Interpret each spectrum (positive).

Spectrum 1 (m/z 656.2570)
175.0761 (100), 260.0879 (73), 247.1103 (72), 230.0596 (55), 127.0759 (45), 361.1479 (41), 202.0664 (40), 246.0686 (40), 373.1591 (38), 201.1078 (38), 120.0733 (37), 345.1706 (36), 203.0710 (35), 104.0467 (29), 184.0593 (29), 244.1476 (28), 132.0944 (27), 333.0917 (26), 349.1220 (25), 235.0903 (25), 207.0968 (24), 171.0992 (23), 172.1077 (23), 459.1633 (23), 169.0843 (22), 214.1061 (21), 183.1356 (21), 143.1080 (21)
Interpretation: Low-mass fragments fit 172.1077 C7H14N3O2+, 127.0759 C7H11O2+. Observed at 3.0 min.

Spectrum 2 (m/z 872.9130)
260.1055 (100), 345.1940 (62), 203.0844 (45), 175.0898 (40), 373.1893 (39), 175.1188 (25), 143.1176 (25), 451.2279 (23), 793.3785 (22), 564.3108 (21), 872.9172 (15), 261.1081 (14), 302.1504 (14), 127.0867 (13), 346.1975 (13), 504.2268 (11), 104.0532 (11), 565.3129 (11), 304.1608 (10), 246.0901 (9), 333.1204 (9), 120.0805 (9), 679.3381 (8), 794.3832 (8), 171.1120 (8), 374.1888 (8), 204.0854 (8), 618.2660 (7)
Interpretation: Low-mass fragments fit 127.0867 C6H11N2O+, 120.0805 C8H10N+. Observed at 3.1 min.

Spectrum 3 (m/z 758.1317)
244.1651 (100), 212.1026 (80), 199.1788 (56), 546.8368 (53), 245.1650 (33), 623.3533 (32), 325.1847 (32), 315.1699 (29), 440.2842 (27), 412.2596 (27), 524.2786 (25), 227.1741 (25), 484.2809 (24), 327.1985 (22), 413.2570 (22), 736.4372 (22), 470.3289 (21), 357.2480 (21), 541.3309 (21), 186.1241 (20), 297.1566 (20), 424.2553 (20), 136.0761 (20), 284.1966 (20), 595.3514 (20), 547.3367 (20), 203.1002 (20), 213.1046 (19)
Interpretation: Low-mass fragments fit 136.0761 C8H10NO+. Commonly read as 136.0761 (tyrosine immonium), though other structures fit. Observed at 3.2 min.

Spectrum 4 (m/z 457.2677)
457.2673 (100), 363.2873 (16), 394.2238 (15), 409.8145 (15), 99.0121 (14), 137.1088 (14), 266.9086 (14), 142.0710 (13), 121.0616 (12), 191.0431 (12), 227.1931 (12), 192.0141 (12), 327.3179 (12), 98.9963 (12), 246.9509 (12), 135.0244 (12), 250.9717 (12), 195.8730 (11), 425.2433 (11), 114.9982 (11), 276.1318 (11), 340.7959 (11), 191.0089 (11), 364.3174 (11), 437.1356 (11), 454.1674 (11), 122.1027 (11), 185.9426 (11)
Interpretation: Best ion formula, uncertain: C22H43NaO6P+. This ion alone may not settle the call. Observed at 7.5 min.

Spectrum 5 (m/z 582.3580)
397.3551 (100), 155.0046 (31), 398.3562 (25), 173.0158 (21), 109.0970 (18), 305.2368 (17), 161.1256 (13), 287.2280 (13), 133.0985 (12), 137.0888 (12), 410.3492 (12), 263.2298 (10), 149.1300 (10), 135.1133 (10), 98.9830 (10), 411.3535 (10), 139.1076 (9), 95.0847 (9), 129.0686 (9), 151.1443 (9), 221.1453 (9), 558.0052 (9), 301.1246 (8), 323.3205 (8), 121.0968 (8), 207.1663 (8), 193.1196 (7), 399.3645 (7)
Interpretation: Low-mass fragments fit 121.0968 C4H13N2O2+. Observed at 8.6 min.

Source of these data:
Organism: Homo sapiens
Mass spectrometer: maXis
Study design: Human gastrointestinal mucosal biopsies and stool were profiled by untargeted LC-MS metabolomics. Aqueous and organic extraction fractions were measured separately.
Preparation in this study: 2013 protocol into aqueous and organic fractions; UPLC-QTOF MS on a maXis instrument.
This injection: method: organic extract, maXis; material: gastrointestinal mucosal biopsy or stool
Dataset: Human dataset
Accession: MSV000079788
